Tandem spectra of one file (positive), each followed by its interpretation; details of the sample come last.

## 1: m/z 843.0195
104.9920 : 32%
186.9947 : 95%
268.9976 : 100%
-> Reads as salt cluster ion (C20H30O20Na11+). Observed at 190 s.

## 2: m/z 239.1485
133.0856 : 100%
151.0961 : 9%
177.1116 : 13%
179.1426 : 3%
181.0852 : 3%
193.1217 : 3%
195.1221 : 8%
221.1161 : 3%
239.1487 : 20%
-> [M+H]+ of C10H22O6, probably pentaethylene glycol, OCCOCCOCCOCCOCCO. Observed at 181 s.
Peak assignments: 133.0856 C6H13O3+ (*CCOCCOCCO); 151.0961 C6H15O4+ (*OCCOCCOCCO); 177.1116 C8H17O4+ (*CCOCCOCCOCCO); 195.1221 C8H19O5+ loss of C2H4O; 239.1487 C10H23O6+ precursor
Structure candidates for C10H22O6 [M+H]+, most likely first: 89% pentaethylene glycol, OCCOCCOCCOCCOCCO; 11% something else

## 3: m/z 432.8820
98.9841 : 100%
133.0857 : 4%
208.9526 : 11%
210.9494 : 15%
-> Reads as inorganic or metal-containing ion. Observed at 218 s.

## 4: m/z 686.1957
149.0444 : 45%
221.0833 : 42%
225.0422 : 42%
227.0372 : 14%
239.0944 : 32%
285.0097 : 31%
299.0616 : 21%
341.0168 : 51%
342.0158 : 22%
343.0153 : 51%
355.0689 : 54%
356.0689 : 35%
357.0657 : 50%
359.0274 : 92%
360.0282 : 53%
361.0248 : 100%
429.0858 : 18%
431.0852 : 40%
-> Reads as siloxane background ion. Observed at 219 s.

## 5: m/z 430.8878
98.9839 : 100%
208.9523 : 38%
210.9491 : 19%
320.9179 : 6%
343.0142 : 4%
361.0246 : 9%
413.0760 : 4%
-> Reads as inorganic or metal-containing ion. Observed at 138 s.

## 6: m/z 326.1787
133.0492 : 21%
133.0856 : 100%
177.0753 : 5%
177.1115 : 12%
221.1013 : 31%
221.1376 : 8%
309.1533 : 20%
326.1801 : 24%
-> Tentatively 1,3,6,9,12,15,18-heptaoxacycloicosan-2-one, O=C1OCCOCCOCCOCCOCCOCCO1 (C13H24O8, [M+NH4]+). Observed at 246 s.
Peak assignments: 133.0492 C5H9O4+ loss of C8H19NO4; 133.0856 C6H13O3+ loss of C7H15NO5; 177.0753 C7H13O5+ loss of C6H15NO3; 177.1115 C8H17O4+ loss of C5H11NO4; 221.1013 C9H17O6+ loss of C4H11NO2; 221.1376 C10H21O5+ loss of C3H7NO3; 309.1533 C13H25O8+ loss of NH3; 326.1801 C13H28NO8+ precursor
Structure candidates for C13H24O8 [M+NH4]+, most likely first: 70% 1,3,6,9,12,15,18-heptaoxacycloicosan-2-one, O=C1OCCOCCOCCOCCOCCOCCO1; 5% 1,4,7,10,13,16-hexaoxacyclooctadecane-2-carboxylic acid, O=C(O)C1COCCOCCOCCOCCOCCO1; 25% something else

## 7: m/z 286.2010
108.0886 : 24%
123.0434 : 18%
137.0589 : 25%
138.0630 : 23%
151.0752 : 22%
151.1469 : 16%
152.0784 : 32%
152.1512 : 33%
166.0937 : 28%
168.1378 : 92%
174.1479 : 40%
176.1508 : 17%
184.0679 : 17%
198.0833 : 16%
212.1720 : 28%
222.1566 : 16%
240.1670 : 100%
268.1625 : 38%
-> Tentative composition C15H28NO4+. A better scan would help confirm this. Observed at 169 s.

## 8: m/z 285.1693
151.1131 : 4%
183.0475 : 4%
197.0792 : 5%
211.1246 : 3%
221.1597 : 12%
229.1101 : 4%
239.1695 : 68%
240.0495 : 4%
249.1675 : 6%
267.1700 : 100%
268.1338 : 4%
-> The ion is C15H25O5+. A better scan would help confirm this. Some main peaks are unassigned, so the spectrum may be mixed. Observed at 171 s.

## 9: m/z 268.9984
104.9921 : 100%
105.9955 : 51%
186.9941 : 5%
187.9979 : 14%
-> Reads as salt cluster ion (C6H9O6Na4+). Observed at 193 s.

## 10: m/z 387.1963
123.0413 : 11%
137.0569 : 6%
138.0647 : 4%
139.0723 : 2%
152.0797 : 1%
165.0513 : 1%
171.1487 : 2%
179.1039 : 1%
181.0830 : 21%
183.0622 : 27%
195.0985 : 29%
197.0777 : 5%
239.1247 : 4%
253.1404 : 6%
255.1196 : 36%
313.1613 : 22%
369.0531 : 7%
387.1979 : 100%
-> C17H32NaO8+; most likely C17H32O8 as [M+Na]+. No structure assigned. Observed at 257 s.
Peak assignments: 123.0413 C5H8NaO2+; 137.0569 C6H10NaO2+; 139.0723 C6H12NaO2+; 181.0830 C8H14NaO3+; 183.0622 C7H12NaO4+; 195.0985 C9H16NaO3+ loss of C8H16O5; 197.0777 C8H14NaO4+ loss of C9H18O4; 239.1247 C11H20NaO4+ loss of C6H12O4; 253.1404 C12H22NaO4+ loss of C5H10O4; 255.1196 C11H20NaO5+ loss of C6H12O3; 313.1613 C14H26NaO6+ loss of C3H6O2; 387.1979 C17H32NaO8+ precursor

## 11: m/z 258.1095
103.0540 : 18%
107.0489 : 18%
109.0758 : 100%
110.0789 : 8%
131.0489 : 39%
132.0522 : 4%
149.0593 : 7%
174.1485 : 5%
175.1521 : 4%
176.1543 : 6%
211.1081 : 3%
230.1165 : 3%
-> Tentative composition C8H21NO6P+. A better scan would help confirm this. Observed at 163 s.

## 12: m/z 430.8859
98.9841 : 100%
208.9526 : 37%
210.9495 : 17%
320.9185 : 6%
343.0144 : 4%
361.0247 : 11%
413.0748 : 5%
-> Reads as inorganic or metal-containing ion. Observed at 74 s.

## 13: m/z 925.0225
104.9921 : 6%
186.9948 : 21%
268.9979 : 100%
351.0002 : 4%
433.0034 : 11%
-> Reads as salt cluster ion (C22H33O22Na12+). Observed at 191 s.

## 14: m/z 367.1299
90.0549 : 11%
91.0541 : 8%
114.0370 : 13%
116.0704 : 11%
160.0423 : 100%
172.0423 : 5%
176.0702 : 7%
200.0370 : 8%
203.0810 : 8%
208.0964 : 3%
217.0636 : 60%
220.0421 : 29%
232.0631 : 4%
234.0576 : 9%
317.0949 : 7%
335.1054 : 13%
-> Tentatively COC(=O)C(NC(=O)Cc1ccccc1)C1NC(C(=O)O)C(C)(C)S1 (C17H22N2O5S, [M+H]+). A better scan would help confirm this. Observed at 224 s.
Peak assignments: 90.0549 C3H8NO2+; 91.0541 C7H7+; 114.0370 C5H8NS+; 116.0704 C5H10NO2+; 160.0423 C6H10NO2S+; 172.0423 C7H10NO2S+ loss of C10H13NO3; 176.0702 C10H10NO2+ loss of C7H13NO3S; 200.0370 C8H10NO3S+ loss of C9H13NO2; 203.0810 C11H11N2O2+ loss of C6H12O3S; 220.0421 C11H10NO2S+ loss of C6H13NO3; 234.0576 C12H12NO2S+ loss of C5H11NO3; 317.0949 C16H17N2O3S+ loss of CH6O2; 335.1054 C16H19N2O4S+ loss of CH4O
Structure candidates for C17H22N2O5S [M+H]+, most likely first: 55% COC(=O)C(NC(=O)Cc1ccccc1)C1NC(C(=O)O)C(C)(C)S1; 45% something else

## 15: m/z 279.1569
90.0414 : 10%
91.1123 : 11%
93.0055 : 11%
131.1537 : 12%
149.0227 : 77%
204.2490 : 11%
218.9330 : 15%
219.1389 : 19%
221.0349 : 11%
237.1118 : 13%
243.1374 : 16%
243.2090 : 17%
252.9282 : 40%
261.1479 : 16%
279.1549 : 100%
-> C16H23O4+; most likely C16H22O4 as [M+H]+. No structure assigned. Class: Benzene and substituted derivatives. A better scan would help confirm this. Observed at 85 s.
Peak assignments: 149.0227 C8H5O3+ loss of C8H18O; 219.1389 C14H19O2+ loss of C2H4O2; 237.1118 C13H17O4+ loss of C3H6; 243.1374 C16H19O2+ loss of 2 H2O; 261.1479 C16H21O3+ loss of H2O

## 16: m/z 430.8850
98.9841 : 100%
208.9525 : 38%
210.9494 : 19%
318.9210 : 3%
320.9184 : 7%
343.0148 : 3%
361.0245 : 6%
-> Reads as inorganic or metal-containing ion. Observed at 216 s.

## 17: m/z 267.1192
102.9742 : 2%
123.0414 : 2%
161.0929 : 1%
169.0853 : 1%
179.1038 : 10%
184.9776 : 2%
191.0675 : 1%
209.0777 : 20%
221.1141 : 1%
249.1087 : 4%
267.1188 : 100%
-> C12H20NaO5+; most likely C12H20O5 as [M+Na]+. No structure assigned. Observed at 197 s.
Peak assignments: 123.0414 C5H8NaO2+ loss of C7H12O3; 169.0853 C9H13O3+ loss of C3H7NaO2; 179.1038 C9H16NaO2+ loss of C3H4O3; 191.0675 C9H12NaO3+ loss of C3H8O2; 209.0777 C9H14NaO4+ loss of C3H6O; 221.1141 C11H18NaO3+ loss of CH2O2; 249.1087 C12H18NaO4+ loss of H2O; 267.1188 C12H20NaO5+ precursor

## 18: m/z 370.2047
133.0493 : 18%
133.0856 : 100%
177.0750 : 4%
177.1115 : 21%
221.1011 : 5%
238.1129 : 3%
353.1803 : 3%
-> Ranked ion formulas (unconfirmed): C15H32NO9+ (score 0.30, explains 71%). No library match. Observed at 259 s.

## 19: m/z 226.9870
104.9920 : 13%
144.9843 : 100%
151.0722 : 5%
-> Reads as salt cluster ion (C4H7O5Na4+). Observed at 196 s.

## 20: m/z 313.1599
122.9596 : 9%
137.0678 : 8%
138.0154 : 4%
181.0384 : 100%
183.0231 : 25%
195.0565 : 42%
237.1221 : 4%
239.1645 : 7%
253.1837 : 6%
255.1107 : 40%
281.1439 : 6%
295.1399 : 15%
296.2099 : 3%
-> Tentative composition C14H26NaO6+. A better scan would help confirm this. Some main peaks are unassigned, so the spectrum may be mixed. Observed at 242 s.

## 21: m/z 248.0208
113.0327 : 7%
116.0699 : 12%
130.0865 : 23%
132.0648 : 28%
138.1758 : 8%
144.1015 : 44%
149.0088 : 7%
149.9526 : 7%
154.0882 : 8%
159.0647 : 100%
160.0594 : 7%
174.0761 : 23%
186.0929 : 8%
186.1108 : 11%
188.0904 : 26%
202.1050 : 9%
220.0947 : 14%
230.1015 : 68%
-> Formula: undetermined. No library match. Observed at 155 s.

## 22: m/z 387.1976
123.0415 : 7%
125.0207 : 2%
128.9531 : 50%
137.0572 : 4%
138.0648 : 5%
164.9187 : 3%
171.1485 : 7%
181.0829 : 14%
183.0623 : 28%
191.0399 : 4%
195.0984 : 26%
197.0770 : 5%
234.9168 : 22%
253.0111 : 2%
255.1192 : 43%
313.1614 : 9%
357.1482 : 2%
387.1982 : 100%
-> C17H32NaO8+; most likely C17H32O8 as [M+Na]+. No structure assigned. A better scan would help confirm this. Observed at 199 s.
Peak assignments: 123.0415 C5H8NaO2+; 125.0207 C4H6NaO3+; 137.0572 C6H10NaO2+; 181.0829 C8H14NaO3+; 183.0623 C7H12NaO4+; 195.0984 C9H16NaO3+ loss of C8H16O5; 197.0770 C8H14NaO4+ loss of C9H18O4; 255.1192 C11H20NaO5+ loss of C6H12O3; 313.1614 C14H26NaO6+ loss of C3H6O2; 387.1982 C17H32NaO8+ precursor

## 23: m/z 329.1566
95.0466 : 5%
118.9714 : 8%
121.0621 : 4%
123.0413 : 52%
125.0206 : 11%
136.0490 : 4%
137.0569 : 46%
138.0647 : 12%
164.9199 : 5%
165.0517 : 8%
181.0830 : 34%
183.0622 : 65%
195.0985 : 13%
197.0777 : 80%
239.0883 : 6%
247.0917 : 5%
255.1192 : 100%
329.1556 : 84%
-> C14H26NaO7+; most likely C14H26O7 as [M+Na]+. No structure assigned. Observed at 187 s.
Peak assignments: 95.0466 C4H8NaO+; 123.0413 C5H8NaO2+; 125.0206 C4H6NaO3+; 137.0569 C6H10NaO2+ loss of C8H16O5; 165.0517 C7H10NaO3+ loss of C7H16O4; 181.0830 C8H14NaO3+ loss of C6H12O4; 183.0622 C7H12NaO4+ loss of C7H14O3; 195.0985 C9H16NaO3+ loss of C5H10O4; 197.0777 C8H14NaO4+ loss of C6H12O3; 239.0883 C10H16NaO5+ loss of C4H10O2; 255.1192 C11H20NaO5+ loss of C3H6O2; 329.1556 C14H26NaO7+ precursor

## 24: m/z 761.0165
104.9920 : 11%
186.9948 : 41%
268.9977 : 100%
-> Reads as salt cluster ion (C18H27O18Na10+). Observed at 190 s.

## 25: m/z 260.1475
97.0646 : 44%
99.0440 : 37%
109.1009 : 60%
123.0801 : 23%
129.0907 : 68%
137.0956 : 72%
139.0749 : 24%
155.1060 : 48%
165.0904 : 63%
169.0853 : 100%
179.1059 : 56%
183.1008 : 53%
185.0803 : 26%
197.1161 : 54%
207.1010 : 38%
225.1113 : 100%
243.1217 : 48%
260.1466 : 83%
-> Mass differences fit NH3 to 243.1217, H2O + NH3 to 225.1113, C3H9NO2 to 169.0853. Ranked ion formulas (unconfirmed): C12H22NO5+ (score 0.79, explains 100%). Under C12H22NO5+: fragments: 243.1217 C12H19O5+, 225.1113 C12H17O4+, 207.1010 C12H15O3+, 197.1161 C11H17O3+, 185.0803 C9H13O4+, 183.1008 C10H15O3+, 179.1059 C11H15O2+, 169.0853 C9H13O3+, 165.0904 C10H13O2+, 155.1060 C9H15O2+, 139.0749 C8H11O2+, 137.0956 C9H13O+, 129.0907 C7H13O2+, 123.0801 C8H11O+, 109.1009 C8H13+, 99.0440 C5H7O2+, 97.0646 C6H9O+. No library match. Observed at 260 s.

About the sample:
Organism or sample type: Homo sapiens
Acquired on: LTQ Orbitrap Velos
Method: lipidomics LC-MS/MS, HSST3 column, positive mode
Time: 36 h
Material: primary lung fibroblasts
Treatment: mock infection (control)
Data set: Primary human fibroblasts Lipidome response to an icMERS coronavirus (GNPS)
